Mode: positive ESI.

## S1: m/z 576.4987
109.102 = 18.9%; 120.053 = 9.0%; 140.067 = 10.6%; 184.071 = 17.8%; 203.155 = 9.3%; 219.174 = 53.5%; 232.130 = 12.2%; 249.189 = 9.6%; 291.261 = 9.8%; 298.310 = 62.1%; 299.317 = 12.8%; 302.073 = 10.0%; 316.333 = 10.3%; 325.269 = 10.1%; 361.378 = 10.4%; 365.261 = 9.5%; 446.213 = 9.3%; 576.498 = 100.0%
Ion formula probably C36H66NO4+. It comes off at 8.9 min.

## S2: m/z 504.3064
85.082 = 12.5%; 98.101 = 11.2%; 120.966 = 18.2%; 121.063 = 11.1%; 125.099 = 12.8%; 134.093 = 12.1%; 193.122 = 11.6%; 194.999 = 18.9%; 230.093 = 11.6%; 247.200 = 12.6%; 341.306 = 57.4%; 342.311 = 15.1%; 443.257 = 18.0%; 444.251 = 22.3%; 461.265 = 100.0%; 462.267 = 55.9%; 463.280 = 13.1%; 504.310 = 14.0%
Fragments: 461.265 C21H43NaO7P+, 341.306 C21H41O3+, 193.122 C12H17O2+. Probably LPE 18:0, C23H48NO7P, as [M+Na]+. It comes off at 7.4 min.

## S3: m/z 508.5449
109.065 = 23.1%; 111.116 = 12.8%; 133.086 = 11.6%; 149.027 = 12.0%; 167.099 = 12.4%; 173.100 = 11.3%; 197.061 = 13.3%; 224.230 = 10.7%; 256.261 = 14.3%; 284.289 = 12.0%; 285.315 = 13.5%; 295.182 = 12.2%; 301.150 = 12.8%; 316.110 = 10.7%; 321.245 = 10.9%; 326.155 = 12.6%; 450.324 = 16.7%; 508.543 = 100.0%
Ion formula probably C34H70NO+. It comes off at 8.2 min.

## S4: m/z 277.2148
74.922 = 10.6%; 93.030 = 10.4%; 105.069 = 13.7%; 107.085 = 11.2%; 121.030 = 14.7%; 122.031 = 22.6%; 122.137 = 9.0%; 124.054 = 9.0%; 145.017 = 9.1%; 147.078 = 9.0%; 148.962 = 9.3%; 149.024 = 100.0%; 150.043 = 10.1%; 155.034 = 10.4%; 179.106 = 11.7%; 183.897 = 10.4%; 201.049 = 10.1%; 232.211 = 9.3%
Ion formula probably C18H29O2+. This scan alone may not settle the call. Much of the strong signal is not assigned to this ion. It comes off at 7.1 min.

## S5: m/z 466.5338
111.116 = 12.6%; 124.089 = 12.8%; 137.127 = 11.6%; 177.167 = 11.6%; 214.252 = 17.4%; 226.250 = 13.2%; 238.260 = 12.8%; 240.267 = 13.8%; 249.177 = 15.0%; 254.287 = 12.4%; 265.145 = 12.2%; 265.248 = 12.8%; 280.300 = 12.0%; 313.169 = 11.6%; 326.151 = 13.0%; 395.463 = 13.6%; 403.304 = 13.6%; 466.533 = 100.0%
Ion formula probably C32H68N+. Much of the strong signal is not assigned to this ion. It comes off at 11.6 min.

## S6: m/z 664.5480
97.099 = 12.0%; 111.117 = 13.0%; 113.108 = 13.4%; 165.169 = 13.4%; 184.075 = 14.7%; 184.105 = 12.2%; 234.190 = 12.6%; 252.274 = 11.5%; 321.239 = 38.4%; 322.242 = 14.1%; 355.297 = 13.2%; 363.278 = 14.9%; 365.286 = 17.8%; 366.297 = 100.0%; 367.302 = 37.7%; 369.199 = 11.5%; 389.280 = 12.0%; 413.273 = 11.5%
Ion formula probably C40H74NO6+. This scan alone may not settle the call. It comes off at 7.8 min.

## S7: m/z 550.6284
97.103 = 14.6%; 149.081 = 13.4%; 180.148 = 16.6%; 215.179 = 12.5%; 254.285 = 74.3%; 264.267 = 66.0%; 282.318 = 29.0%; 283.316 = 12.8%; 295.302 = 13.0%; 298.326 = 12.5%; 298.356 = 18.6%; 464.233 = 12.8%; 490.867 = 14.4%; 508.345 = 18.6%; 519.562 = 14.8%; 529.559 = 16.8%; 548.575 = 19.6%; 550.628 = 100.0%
Ion formula probably C38H80N+. Much of the strong signal is not assigned to this ion. It comes off at 10.9 min.

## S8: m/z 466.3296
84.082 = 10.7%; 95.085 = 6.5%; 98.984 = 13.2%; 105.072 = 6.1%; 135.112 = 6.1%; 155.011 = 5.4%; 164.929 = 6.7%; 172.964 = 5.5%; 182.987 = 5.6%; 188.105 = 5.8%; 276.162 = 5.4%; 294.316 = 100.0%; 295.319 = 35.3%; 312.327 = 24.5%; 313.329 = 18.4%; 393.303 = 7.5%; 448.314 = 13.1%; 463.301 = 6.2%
Main product ions: 312.327 C20H42NO+, 294.316 C20H40N+. C23H49NO6P+; most likely C23H48NO6P as [M+H]+. No structure assigned. Class: Glycerophospholipids. It comes off at 7.6 min.

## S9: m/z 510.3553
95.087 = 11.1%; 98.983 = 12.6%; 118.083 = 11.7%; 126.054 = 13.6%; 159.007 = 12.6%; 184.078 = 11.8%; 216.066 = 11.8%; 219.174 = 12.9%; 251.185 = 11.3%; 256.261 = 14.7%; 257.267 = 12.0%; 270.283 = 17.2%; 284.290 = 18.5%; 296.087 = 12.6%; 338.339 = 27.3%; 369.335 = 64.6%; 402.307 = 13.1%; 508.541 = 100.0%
Mass differences fit C2H8NO4P to 369.335. Ion formula probably C25H53NO7P+. It comes off at 8.1 min.

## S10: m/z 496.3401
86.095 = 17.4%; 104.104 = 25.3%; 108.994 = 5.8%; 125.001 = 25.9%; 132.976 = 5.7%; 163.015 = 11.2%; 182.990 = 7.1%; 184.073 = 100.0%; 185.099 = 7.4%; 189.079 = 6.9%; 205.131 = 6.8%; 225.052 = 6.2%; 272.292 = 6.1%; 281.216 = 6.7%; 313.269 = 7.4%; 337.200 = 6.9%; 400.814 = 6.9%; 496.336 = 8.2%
Composition C24H51NO7P+; not identified further. This scan alone may not settle the call. It comes off at 6.4 min.

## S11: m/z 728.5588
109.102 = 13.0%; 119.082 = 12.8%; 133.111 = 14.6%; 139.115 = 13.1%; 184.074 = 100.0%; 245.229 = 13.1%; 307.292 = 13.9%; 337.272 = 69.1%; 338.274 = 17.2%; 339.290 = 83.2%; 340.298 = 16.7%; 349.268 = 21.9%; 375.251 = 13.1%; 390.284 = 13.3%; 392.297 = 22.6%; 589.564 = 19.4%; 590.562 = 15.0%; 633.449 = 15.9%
Fragment formulas: 340.298 C24H38N+, 339.290 C21H39O3+, 337.272 C21H37O3+. Ion formula probably C41H79NO7P+. Class: Glycerophospholipids. It comes off at 8.1 min.

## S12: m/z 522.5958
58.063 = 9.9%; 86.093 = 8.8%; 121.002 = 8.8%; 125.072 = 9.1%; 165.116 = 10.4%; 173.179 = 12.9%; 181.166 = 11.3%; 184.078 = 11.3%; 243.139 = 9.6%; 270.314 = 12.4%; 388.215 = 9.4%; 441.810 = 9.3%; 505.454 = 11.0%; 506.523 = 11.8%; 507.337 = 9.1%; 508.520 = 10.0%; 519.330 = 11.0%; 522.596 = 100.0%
Ion formula probably C36H76N+. This scan alone may not settle the call. It comes off at 8.7 min.

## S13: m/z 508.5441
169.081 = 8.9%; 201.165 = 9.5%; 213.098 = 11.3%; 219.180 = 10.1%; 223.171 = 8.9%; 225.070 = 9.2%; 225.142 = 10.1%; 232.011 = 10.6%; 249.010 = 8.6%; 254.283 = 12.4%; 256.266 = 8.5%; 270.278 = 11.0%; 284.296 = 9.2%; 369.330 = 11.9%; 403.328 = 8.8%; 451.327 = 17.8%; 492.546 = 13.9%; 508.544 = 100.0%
Ion formula probably C34H70NO+. This scan alone may not settle the call. It comes off at 8.3 min.

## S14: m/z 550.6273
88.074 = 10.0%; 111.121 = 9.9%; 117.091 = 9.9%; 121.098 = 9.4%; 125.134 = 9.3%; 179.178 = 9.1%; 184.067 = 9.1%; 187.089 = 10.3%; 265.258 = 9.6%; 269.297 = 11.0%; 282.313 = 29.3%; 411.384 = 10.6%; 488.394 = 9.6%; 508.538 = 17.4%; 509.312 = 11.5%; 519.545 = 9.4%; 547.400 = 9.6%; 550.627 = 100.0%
Ion formula probably C38H80N+. It comes off at 10.1 min.

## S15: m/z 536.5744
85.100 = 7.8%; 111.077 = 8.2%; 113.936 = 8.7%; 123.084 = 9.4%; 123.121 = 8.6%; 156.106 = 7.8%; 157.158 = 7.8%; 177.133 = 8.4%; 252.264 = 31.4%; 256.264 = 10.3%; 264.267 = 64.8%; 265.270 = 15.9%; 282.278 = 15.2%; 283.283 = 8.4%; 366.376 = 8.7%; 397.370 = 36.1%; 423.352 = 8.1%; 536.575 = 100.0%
Ion formula probably C36H74NO+. This scan alone may not settle the call. It comes off at 9.0 min.

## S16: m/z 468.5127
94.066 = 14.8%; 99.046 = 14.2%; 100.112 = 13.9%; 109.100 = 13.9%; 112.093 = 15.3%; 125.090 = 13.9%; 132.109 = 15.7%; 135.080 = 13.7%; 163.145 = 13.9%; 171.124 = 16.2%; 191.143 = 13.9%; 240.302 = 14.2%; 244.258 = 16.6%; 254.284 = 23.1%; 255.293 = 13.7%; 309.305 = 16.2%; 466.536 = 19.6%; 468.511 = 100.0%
Ion formula probably C31H66NO+. This scan alone may not settle the call. Much of the strong signal is not assigned to this ion. It comes off at 11.1 min.

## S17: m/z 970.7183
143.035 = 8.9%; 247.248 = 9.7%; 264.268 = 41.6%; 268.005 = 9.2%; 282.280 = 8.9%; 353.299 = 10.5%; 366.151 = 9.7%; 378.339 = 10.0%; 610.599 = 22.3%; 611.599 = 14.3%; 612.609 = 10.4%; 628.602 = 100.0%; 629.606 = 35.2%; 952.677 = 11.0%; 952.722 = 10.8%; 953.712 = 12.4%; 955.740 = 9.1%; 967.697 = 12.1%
Main product ions: 628.602 C42H78NO2+, 612.609 C42H78NO+, 264.268 C18H34N+, 143.035 C6H7O4+. A weak lead: Hex2Cer 42:3;O2, C54H99NO13, [M+H]+. It comes off at 9.4 min.

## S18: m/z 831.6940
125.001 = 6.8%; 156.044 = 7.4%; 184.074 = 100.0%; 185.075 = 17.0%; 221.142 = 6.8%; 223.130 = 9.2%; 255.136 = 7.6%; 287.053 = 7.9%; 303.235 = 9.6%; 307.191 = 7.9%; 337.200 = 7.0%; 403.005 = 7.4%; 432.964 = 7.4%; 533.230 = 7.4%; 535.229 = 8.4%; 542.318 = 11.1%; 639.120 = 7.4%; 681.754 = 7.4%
Assigned ions: 307.191 C18H27O4+, 156.044 C10H6NO+. C47H96N2O7P+; most likely C47H95N2O7P as [M+H]+. No structure assigned. It comes off at 6.3 min.

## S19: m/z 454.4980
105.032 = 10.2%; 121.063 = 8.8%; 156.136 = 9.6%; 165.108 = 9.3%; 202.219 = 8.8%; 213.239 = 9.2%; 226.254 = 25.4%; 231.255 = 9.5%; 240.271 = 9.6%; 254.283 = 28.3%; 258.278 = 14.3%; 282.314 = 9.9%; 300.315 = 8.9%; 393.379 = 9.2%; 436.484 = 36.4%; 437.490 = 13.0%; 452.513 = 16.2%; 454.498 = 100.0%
Ion formula probably C30H64NO+. It comes off at 12.3 min.

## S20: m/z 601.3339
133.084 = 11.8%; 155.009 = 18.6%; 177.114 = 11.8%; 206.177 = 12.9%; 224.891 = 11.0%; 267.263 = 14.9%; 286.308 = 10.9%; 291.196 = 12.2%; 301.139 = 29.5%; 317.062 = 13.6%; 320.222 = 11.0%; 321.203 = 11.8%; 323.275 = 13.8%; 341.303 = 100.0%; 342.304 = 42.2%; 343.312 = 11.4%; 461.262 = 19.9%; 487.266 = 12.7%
Fragments: 341.303 C21H41O3+, 301.139 C11H26O7P+. A weak lead: LPI 18:0, C27H53O12P, [M+H]+. It comes off at 7.3 min.

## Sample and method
Study organism: Pseudomonas aeruginosa group
Instrument: maXis
Health: cystic fibrosis
Setting: pH 5.5
Material: sputum culture in artificial CF medium
Study: WinCF pH Experiments
